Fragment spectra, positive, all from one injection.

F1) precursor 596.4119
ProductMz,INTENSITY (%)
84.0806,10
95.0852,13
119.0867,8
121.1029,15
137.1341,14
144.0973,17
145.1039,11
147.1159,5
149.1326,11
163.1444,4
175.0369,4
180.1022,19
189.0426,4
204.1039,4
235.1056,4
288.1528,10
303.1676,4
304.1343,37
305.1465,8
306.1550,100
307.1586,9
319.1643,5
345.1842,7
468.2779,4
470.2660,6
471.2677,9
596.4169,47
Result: Ion formula probably C33H58NO8+. Retention time: 4.9 min.
Annotated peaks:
  84.0806: C5H10N+
  95.0852: C7H11+
  147.1159: C11H15+
  149.1326: C11H17+
  180.1022: C10H14NO2+
  304.1343: C20H18NO2+
  306.1550: C13H24NO7+
  596.4169: C33H58NO8+ precursor

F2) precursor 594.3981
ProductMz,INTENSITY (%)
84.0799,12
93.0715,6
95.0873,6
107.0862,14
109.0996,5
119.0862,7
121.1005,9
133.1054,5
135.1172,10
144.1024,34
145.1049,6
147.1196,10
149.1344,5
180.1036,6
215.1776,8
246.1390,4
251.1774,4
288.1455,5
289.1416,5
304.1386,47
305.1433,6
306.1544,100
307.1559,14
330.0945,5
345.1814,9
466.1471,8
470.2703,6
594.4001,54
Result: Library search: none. No confident formula. Small ions: 144.1024 C7H14NO2+, 135.1172 C10H15+, 121.1005 C9H13+, 119.0862 C9H11+, 107.0862 C8H11+, 84.0799 C5H10N+. Retention time: 4.7 min.

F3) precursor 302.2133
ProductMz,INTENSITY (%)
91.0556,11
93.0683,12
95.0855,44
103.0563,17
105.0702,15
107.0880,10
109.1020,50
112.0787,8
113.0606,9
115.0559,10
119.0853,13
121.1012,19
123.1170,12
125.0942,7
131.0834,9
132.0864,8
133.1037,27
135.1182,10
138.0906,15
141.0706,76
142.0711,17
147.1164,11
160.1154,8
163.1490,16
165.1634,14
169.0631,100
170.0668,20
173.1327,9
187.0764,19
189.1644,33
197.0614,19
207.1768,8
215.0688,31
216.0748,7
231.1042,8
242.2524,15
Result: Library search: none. No confident formula. Small ions: 173.1327 C13H17+, 165.1634 C12H21+, 123.1170 C9H15+, 121.1012 C9H13+, 105.0702 C8H9+, 95.0855 C7H11+. Retention time: 5.0 min.

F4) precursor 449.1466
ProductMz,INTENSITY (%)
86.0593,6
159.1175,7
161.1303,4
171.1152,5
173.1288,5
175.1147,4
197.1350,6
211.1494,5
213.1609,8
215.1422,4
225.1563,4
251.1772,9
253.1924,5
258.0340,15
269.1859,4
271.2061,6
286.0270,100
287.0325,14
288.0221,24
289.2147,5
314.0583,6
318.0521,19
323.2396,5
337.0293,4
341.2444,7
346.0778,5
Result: Ion formula probably C22H26ClN2O6+. Retention time: 5.0 min.
Annotated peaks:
  86.0593: C4H8NO+
  159.1175: C12H15+
  173.1288: C8H17N2O2+
  215.1422: C15H19O+
  286.0270: C15H9ClNO3+ (loss of C7H17NO3)
  314.0583: C17H13ClNO3+ (loss of C5H13NO3)
  318.0521: C16H13ClNO4+ (loss of C6H13NO2)
Ranked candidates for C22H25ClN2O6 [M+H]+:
  CCOC(=O)c1c(COCCNC(C)=O)nc(C)c(C(=O)OC)c1-c1ccccc1Cl (in silico): 0.12
  something else: 0.88

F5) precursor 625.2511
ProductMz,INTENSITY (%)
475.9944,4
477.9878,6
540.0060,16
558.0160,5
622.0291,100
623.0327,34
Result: Ion formula probably C36H37N2O8+. Some main peaks are unassigned, so the spectrum may be mixed. Retention time: 4.7 min.

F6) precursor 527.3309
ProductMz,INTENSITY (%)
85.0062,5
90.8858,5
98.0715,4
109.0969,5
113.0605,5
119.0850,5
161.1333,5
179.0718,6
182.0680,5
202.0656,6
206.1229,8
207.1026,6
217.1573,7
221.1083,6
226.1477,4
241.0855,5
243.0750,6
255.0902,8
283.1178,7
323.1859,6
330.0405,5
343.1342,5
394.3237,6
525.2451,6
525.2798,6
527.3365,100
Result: Composition C30H48NaO6+; not identified further. A better scan would help confirm this. Retention time: 4.7 min.

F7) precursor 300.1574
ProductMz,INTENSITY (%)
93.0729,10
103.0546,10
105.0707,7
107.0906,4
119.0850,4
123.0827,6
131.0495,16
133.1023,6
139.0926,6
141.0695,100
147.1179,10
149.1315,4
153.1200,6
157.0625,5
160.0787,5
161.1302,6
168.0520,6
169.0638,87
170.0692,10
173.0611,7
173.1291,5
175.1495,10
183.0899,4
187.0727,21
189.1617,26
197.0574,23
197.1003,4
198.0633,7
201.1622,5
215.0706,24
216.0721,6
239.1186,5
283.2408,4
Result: Composition C18H22NO3+; not identified further. A better scan would help confirm this. Retention time: 5.0 min.
Annotated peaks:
  103.0546: C8H7+ (loss of C10H15NO3)
  105.0707: C8H9+ (loss of C10H13NO3)
  119.0850: C9H11+ (loss of C9H11NO3)
  131.0495: C9H7O+ (loss of C9H15NO2)
  141.0695: C11H9+ (loss of C7H13NO3)
  149.1315: C11H17+ (loss of C7H5NO3)
  169.0638: C12H9O+ (loss of C6H13NO2)
  215.0706: C13H11O3+ (loss of C5H11N)

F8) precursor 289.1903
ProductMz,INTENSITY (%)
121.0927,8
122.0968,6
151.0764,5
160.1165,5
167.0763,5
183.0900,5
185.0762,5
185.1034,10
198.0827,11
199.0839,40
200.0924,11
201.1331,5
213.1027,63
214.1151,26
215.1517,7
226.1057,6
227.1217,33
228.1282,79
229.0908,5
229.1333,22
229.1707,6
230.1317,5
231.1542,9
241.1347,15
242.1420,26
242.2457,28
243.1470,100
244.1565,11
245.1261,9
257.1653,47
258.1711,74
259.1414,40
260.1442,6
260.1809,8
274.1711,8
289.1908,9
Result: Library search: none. No confident formula. Mass differences fit CH4O to 257.1653. Small ions: 122.0968 C8H12N+. Retention time: 4.9 min.

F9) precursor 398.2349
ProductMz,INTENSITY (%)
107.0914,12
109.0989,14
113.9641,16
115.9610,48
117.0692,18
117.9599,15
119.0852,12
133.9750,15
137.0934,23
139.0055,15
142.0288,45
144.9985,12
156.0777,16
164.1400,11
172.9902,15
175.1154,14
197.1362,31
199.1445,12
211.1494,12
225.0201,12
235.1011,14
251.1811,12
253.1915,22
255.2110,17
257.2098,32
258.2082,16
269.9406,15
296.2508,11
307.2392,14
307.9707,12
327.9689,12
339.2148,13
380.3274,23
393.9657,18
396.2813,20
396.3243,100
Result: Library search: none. No confident formula. Small ions: 119.0852 C9H11+, 117.0692 C9H9+. Retention time: 5.0 min.

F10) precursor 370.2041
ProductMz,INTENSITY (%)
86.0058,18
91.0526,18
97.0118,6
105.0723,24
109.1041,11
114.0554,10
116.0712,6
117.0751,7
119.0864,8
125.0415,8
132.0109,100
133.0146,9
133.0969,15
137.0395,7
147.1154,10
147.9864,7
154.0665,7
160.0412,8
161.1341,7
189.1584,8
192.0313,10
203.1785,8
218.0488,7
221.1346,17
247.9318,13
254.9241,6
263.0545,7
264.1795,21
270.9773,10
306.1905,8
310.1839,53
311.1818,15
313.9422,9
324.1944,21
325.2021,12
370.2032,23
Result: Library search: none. Ranked ion formulas (unconfirmed): C19H32NO4S+ (score 0.09, explains 48%). Mass differences fit C2H4O2 to 310.1839. Small ions: 133.0969 C5H13N2O2+, 116.0712 C5H10NO2+, 114.0554 C5H8NO2+. Retention time: 5.0 min.

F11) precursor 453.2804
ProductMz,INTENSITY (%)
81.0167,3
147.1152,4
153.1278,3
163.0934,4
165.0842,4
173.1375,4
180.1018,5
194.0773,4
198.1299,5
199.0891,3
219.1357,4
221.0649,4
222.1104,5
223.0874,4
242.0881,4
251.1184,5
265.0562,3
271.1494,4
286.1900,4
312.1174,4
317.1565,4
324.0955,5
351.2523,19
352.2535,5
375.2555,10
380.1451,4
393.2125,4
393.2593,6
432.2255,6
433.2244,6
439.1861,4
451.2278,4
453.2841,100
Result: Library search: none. No confident formula. Mass differences fit C2H4O2 to 393.2593. Small ions: 153.1278 C10H17O+. Retention time: 4.5 min.

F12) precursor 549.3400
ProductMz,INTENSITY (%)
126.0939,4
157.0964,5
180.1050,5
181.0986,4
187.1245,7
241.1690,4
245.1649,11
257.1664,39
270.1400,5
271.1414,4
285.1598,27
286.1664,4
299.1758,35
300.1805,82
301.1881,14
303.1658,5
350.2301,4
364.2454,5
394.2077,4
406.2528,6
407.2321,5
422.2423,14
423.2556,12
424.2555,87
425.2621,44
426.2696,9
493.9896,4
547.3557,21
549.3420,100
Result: Ion formula probably C32H45N4O4+. Retention time: 4.9 min.

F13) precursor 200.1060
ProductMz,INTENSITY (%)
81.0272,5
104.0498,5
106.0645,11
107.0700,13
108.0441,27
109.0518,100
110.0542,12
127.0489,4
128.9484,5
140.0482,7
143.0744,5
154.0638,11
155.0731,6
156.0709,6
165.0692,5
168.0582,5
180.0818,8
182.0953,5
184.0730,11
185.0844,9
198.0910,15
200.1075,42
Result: Likely formula C13H13NO ([M+H]+, ion C13H14NO+). Class: Benzene and substituted derivatives. A better scan would help confirm this. Retention time: 5.1 min.
Annotated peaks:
  104.0498: C7H6N+ (loss of C6H8O)
  106.0645: C7H8N+ (loss of C6H6O)
  108.0441: C6H6NO+ (loss of C7H8)
  109.0518: C6H7NO+•
  165.0692: C13H9+ (loss of H2O + NH3)
  182.0953: C13H12N+ (loss of H2O)
  200.1075: C13H14NO+ precursor
Ranked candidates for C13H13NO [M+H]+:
  4-(2-methylanilino)phenol, Cc1ccccc1Nc1ccc(O)cc1: 0.19
  something else: 0.81

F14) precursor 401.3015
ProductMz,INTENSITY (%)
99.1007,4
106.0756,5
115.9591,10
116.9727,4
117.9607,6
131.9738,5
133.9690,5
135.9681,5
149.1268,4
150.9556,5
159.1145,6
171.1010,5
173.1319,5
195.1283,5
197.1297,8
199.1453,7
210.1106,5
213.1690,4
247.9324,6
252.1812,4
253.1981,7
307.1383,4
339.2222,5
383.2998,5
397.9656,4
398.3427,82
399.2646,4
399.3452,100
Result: Ion formula probably C26H41O3+. A better scan would help confirm this. Some main peaks are unassigned, so the spectrum may be mixed. Retention time: 4.6 min.

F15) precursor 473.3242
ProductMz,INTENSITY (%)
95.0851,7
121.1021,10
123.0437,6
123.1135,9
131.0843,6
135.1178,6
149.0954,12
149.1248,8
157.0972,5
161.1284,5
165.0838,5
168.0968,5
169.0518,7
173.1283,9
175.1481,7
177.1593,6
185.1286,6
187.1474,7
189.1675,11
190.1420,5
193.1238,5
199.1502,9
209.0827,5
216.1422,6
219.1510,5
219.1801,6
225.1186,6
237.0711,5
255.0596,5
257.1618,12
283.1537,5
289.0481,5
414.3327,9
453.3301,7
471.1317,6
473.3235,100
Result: Ion formula probably C29H45O5+. Retention time: 5.0 min.

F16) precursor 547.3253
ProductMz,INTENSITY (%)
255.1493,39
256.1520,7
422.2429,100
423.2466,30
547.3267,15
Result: Likely formula C32H42N4O4 ([M+H]+, ion C32H43N4O4+). Class: Tetrapyrroles and derivatives. Retention time: 5.0 min.
Annotated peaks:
  255.1493: C16H19N2O+
  422.2429: C25H32N3O3+ (loss of C7H11NO)
  547.3267: C32H43N4O4+ precursor

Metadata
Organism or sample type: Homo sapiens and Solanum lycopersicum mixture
MS platform: maXis
Study design: Benchmark dataset of defined mixtures of four extracts (NIST human serum, two human fecal samples, tomato seedling) at different ratios, run in triplicate. Three chromatographic conditions were run on a qTOF to test ordination methods.
Preparation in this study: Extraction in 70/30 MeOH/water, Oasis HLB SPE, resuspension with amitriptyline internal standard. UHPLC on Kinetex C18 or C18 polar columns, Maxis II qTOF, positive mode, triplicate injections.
Sample metadata: serum percent: 0; material: mixture of human serum (NIST SRM 1950), human fecal extracts and tomato seedling extract; extract: 70/30 methanol/water, SPE Oasis HLB
Dataset: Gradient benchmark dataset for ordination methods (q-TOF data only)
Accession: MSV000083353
